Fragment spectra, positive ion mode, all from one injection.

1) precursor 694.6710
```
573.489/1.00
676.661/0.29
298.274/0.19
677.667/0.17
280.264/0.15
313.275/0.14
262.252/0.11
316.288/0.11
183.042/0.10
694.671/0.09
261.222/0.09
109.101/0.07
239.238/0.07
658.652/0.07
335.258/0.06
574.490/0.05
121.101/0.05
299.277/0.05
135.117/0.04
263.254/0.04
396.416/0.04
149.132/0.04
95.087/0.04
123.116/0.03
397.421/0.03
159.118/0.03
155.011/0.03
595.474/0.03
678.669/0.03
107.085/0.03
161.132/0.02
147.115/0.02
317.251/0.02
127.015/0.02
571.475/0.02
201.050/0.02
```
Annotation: Tentative composition C44H88NO4+. Retention time: 11.0 min.

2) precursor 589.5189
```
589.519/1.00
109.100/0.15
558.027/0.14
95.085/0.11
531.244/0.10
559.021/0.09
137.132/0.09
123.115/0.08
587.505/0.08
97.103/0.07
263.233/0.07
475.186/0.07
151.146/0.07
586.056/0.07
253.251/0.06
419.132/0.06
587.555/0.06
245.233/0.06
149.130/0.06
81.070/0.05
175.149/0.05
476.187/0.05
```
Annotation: Tentative composition C38H69O4+. Retention time: 10.5 min.

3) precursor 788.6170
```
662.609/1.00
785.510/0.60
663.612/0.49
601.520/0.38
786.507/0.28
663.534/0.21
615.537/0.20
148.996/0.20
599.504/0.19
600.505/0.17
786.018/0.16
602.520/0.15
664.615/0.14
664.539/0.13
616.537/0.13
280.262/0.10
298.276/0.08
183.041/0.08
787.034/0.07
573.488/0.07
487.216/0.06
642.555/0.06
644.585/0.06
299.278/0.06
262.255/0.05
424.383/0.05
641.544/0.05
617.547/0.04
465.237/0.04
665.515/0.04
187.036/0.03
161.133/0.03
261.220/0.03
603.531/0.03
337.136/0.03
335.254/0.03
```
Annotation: Tentatively the lipid PC 36:1 (C44H86NO8P, [M+H]+). Retention time: 11.3 min.

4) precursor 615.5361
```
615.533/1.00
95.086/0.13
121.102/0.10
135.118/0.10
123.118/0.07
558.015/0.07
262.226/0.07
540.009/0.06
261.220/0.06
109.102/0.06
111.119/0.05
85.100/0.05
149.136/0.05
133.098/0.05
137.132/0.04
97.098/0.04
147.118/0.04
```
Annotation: Tentative composition C40H71O4+. Retention time: 10.8 min.

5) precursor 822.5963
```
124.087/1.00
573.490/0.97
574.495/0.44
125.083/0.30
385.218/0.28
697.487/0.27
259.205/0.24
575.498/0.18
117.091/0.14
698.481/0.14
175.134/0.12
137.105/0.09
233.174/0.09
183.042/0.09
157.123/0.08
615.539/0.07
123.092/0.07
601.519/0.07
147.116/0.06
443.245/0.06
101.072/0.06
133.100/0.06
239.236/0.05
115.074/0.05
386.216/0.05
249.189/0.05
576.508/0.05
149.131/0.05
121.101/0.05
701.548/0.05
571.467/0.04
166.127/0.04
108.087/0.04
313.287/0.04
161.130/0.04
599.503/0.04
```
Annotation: Tentative composition C45H86NNaO8P+. Retention time: 10.6 min.
Peak formulas, by exact mass: 117.091 = C6H13O2+ | 121.101 = C9H13+ | 147.116 = C11H15+ | 157.123 = C9H17O2+ | 175.134 = C9H19O3+ | 233.174 = C12H25O4+ | 259.205 = C18H27O+ | 573.490 = C37H65O4+ | 601.519 = C39H69O4+

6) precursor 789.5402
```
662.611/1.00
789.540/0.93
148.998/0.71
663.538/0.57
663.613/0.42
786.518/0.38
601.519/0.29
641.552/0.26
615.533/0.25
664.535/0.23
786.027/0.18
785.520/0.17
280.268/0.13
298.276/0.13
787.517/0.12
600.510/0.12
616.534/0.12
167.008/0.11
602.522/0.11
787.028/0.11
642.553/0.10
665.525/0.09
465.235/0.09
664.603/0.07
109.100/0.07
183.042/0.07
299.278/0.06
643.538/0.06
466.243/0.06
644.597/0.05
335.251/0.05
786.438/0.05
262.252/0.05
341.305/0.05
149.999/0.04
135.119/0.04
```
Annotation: Tentative composition C44H79NaO8P+. Another ion of the same compound would help confirm this. Retention time: 11.4 min.

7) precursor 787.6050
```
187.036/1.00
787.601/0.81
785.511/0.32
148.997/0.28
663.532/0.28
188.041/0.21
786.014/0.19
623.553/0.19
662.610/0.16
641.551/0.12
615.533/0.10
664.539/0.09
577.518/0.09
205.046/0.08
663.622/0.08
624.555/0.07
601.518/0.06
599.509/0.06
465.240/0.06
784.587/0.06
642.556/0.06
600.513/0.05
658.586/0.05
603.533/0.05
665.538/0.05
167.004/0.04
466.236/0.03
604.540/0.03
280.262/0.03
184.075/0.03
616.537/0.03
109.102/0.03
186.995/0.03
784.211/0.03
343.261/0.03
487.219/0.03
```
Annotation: Tentative composition C46H84NaO8+. Another ion of the same compound would help confirm this. (p = 0.73). Retention time: 11.7 min.
Peak formulas, by exact mass: 187.036 = C9H8NaO3+ | 641.551 = C42H73O4+ | 663.532 = C44H71O4+ | 787.601 = C46H84NaO8+ (precursor)

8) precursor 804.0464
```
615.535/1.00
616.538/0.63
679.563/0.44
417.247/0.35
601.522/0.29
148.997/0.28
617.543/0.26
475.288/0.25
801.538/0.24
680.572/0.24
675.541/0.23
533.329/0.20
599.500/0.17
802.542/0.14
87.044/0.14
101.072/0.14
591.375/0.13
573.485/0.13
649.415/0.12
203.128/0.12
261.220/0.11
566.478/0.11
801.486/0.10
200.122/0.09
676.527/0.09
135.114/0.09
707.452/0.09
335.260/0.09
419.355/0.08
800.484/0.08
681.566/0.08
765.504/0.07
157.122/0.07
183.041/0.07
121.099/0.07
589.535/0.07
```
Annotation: Small ions: 87.044 C4H7O2+. Retention time: 10.7 min.

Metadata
Source given for the study: food metagenome
Acquired on: maXis
Extract: ethanol
Method: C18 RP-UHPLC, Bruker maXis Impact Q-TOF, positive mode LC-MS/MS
Material: food and beverage
Title: Global Foodomics dataset 3500
Tags: food
Accession: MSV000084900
